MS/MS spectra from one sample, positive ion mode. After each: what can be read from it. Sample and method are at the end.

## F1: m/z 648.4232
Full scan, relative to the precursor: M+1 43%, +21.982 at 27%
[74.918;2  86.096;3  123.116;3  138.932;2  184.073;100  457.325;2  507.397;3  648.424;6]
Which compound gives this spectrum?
Ion formula probably C33H63NO9P+. This scan alone may not settle the call. Estimated probability 0.70. tR 4.1 min. CE 30.
Peak assignments: m/z 184.073 C5H15NO4P+; m/z 648.424 C33H63NO9P+ precursor

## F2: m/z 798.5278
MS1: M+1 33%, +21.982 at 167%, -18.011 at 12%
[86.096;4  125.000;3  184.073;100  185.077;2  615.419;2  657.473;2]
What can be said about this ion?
Ion formula probably C43H77NO10P+. Estimated probability 0.89. tR 4.1 min. CE 30.
Peak assignments: m/z 184.073 C5H15NO4P+

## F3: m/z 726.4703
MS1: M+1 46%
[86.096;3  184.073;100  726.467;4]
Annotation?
Ion formula probably C39H69NO9P+. Another ion of the same compound would help confirm this. Estimated probability 0.82. tR 4.0 min. CE 30.
Peak assignments: m/z 184.073 C5H15NO4P+; m/z 726.467 C39H69NO9P+ precursor

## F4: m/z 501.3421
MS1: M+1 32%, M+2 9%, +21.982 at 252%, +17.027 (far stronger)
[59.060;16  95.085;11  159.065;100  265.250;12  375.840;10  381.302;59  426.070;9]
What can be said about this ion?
Ion formula probably C27H49O8+. This scan alone may not settle the call. Estimated probability 0.70. tR 4.1 min. CE 30.
Structure candidates for C27H48O8 [M+H]+, most likely first: 0.17 2,3-diacetyloxypropyl 12-acetyloxyoctadecanoate, CCCCCCC(CCCCCCCCCCC(=O)OCC(COC(C)=O)OC(C)=O)OC(C)=O; 0.83 something else
Peak assignments: m/z 95.085 C7H11+; m/z 159.065 C7H11O4+

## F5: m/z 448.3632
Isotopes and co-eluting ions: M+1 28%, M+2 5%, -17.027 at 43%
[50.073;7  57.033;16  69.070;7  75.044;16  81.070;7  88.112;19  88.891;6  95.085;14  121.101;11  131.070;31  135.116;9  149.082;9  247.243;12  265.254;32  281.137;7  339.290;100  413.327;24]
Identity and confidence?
[M+NH4]+ of C24H46O6; a weak lead is CCCCCCCCC=CCCCCCCCC(=O)OC(CO)COCC(O)CO or something close to it. Likely class: Glycerolipids. Estimated probability 0.51. tR 4.1 min. CE 30.
Structure candidates for C24H46O6 [M+NH4]+, most likely first: 0.30 Diglyceryl monooleate, CCCCCCCCC=CCCCCCCCC(=O)OCC(O)COCC(O)CO; 0.07 CCCCCCCCC=CCCCCCCCC(=O)OC(CO)COCC(O)CO; 0.05 [2-(2,3-dihydroxypropoxy)-3-hydroxypropyl] octadec-9-enoate, CCCCCCCCC=CCCCCCCCC(=O)OCC(CO)OCC(O)CO; 0.03 CC(=CCCCC(=O)OCC(O)COCC(O)CO)CCCC(C)CCCC(C)C; 0.55 something else
Peak assignments: m/z 57.033 C3H5O+; m/z 69.070 C5H9+; m/z 75.044 C3H7O2+; m/z 81.070 C6H9+; m/z 95.085 C7H11+; m/z 121.101 C9H13+; m/z 131.070 C6H11O3+; m/z 135.116 C10H15+; m/z 339.290 C21H39O3+ (loss of C3H11NO3)

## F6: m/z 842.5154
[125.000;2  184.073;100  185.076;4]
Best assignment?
Ion formula probably C44H77NO12P+. Estimated probability 0.58. The spectrum may be mixed. tR 4.1 min. CE 30.
Structure candidates for C44H76NO12P [M+H]+, most likely first: 0.13 CCCCCC(O)C=CC1C(O)CC(O)C1CC=CCC(=O)OCC(COP(=O)([O-])OCC[N+](C)(C)C)OC(=O)CCCCCCCCc1oc(CCC)c(C)c1C; 0.11 CCCCCC(O)C=CC1C(O)CC(O)C1CC=CCC(=O)OC(COC(=O)CCCCCCCCc1oc(CCC)c(C)c1C)COP(=O)([O-])OCC[N+](C)(C)C; 0.76 something else
Peak assignments: m/z 184.073 C5H15NO4P+

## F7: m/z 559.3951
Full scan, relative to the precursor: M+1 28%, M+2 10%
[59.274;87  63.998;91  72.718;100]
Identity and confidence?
The ion is C29H55N2O8+. Another ion of the same compound would help confirm this. Much of the strong signal is not assigned to this ion. tR 4.1 min. CE 30.

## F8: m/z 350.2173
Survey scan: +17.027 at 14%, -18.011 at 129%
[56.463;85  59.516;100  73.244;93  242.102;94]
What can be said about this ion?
Ion formula probably C16H32NO7+. This scan alone may not settle the call. Much of the strong signal is not assigned to this ion. tR 4.1 min. CE 30.

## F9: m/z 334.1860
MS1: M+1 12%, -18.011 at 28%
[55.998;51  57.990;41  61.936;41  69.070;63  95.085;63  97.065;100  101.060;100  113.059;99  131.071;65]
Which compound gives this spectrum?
C15H28NO7+; most likely C15H24O7 as [M+NH4]+. No structure assigned. This scan alone may not settle the call. Estimated probability 0.75. tR 4.1 min. CE 30.
Peak assignments: m/z 69.070 C5H9+; m/z 95.085 C7H11+; m/z 97.065 C6H9O+; m/z 101.060 C5H9O2+; m/z 113.059 C6H9O2+; m/z 131.071 C6H11O3+

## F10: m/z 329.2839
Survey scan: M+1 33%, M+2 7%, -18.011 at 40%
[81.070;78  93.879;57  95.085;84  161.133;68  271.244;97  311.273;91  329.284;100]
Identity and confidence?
The ion is C23H37O+. Another ion of the same compound would help confirm this. Estimated probability 0.92. tR 4.1 min. CE 30.
Peak assignments: m/z 81.070 C6H9+; m/z 95.085 C7H11+; m/z 161.133 C12H17+ (loss of C11H20O); m/z 311.273 C23H35+ (loss of H2O); m/z 329.284 C23H37O+ precursor

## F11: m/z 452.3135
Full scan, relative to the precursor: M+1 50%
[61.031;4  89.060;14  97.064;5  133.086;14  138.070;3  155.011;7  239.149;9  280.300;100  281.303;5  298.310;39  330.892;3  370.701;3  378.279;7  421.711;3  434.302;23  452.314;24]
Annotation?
A weak lead: LPE O-17:1, C22H46NO6P, [M+H]+. Estimated probability 0.62. tR 4.0 min. CE 30.
Peak assignments: m/z 97.064 C6H9O+; m/z 155.011 C3H8O5P+; m/z 280.300 C19H38N+ (loss of C3H9O6P); m/z 298.310 C19H40NO+ (loss of C3H7O5P); m/z 434.302 C22H45NO5P+ (loss of H2O); m/z 452.314 C22H47NO6P+ precursor

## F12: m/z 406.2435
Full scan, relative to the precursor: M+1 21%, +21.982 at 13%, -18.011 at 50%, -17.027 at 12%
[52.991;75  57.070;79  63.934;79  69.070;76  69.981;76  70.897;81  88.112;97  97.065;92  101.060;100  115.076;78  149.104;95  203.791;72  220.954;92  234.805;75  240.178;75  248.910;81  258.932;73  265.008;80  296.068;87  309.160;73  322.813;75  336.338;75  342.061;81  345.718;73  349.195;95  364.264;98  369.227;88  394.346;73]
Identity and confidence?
Ion formula probably C19H36NO8+. Much of the strong signal is not assigned to this ion. tR 4.1 min. CE 30.

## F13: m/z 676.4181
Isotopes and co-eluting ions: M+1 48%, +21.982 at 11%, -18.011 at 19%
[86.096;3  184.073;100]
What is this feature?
Likely the lipid PC 26:3;O2 (C34H62NO10P, [M+H]+). Estimated probability 0.87. tR 4.1 min. CE 30.
Peak assignments: m/z 184.073 C5H15NO4P+

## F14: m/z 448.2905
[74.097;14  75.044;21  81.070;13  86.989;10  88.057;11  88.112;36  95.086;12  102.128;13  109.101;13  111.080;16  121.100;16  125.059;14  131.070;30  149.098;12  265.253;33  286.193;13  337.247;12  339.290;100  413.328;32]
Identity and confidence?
Small ions: 131.070 C6H11O3+, 125.059 C7H9O2+, 111.080 C7H11O+, 109.101 C8H13+, 102.128 C6H16N+, 95.086 C7H11+, 88.112 C5H14N+, 81.070 C6H9+, 75.044 C3H7O2+, 74.097 C4H12N+. The spectrum may be mixed. tR 4.1 min. CE 30.

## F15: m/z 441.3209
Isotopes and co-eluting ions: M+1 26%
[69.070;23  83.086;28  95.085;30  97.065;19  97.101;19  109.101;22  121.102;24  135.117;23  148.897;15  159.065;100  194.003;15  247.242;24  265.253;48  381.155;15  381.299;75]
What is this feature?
C25H45O6+; most likely C25H44O6 as [M+H]+. No structure assigned. Likely class: Glycerolipids. Estimated probability 0.92. tR 4.1 min. CE 30.
Peak assignments: m/z 69.070 C5H9+; m/z 83.086 C6H11+; m/z 95.085 C7H11+; m/z 97.065 C6H9O+; m/z 97.101 C7H13+; m/z 109.101 C8H13+; m/z 121.102 C9H13+; m/z 135.117 C10H15+; m/z 159.065 C7H11O4+; m/z 247.242 C18H31+ (loss of C7H14O6); m/z 265.253 C18H33O+ (loss of C7H12O5); m/z 381.299 C23H41O4+ (loss of C2H4O2)

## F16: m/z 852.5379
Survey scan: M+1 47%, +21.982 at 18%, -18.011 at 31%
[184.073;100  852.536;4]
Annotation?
Ion formula probably C46H79NO11P+. Likely class: Glycerophospholipids. Estimated probability 0.81. tR 4.1 min. CE 30.
Peak assignments: m/z 184.073 C5H15NO4P+; m/z 852.536 C46H79NO11P+ precursor

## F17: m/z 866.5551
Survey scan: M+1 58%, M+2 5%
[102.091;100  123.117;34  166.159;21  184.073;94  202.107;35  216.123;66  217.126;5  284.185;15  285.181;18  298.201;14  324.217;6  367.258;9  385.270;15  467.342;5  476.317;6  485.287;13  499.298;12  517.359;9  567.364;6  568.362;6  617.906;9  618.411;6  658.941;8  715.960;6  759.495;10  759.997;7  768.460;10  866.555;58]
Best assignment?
Reads as multiply charged ion. Another ion of the same compound would help confirm this. Estimated probability 0.90. tR 4.1 min. CE 30.

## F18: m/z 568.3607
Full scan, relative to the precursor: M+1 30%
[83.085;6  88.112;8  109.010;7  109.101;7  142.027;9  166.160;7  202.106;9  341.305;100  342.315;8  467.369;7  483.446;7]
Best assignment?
Small ions: 109.101 C8H13+, 88.112 C5H14N+, 83.085 C6H11+. tR 4.1 min. CE 30.

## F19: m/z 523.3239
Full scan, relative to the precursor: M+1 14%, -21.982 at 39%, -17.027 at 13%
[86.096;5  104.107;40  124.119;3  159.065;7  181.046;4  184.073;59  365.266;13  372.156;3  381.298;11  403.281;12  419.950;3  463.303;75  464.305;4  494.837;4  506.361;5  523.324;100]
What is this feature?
Losses from the precursor: C2H4O2 to 463.303. Small ions: 159.065 C7H11O4+, 104.107 C5H14NO+, 86.096 C5H12N+. Possible markers: 104.107 (choline). tR 4.1 min. CE 30.

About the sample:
Organism: Caenorhabditis elegans
Mass spectrometer: Thermo Orbitrap ID-X Tribrid
Run details: method: positive mode lipidomics, C18; material: whole worms (day 1 adults); time: day 1 adult; medium: NGM plates with OP50, 51 mM NaCl; genotype: wild type; chromatography: Reversed phase; Thermo Accucore Vanquish C18+ UHPLC (100 x 2.1mm, 1.5um)
Data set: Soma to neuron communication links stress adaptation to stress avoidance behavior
